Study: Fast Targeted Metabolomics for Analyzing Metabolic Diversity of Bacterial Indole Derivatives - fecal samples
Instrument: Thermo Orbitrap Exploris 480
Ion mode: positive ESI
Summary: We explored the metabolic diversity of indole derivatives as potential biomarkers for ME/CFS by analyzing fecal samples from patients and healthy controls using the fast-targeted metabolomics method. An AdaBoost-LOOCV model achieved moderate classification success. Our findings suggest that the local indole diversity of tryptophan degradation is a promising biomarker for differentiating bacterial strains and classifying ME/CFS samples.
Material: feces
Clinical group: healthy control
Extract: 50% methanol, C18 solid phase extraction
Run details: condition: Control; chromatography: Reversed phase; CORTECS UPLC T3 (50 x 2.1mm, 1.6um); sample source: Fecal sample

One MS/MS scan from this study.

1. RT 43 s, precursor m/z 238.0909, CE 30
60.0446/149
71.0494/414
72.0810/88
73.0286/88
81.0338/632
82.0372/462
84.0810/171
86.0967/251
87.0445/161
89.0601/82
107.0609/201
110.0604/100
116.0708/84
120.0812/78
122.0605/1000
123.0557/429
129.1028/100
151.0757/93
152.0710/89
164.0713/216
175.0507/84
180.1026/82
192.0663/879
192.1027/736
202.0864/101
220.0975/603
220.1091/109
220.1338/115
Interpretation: Tentatively Formylkynurenine, NC(CC(=O)c1ccccc1NC=O)C(=O)O or a related isomer (C11H12N2O4, [M+H]+). What was isolated is the M+1 isotope of that ion. Estimated probability 0.58.
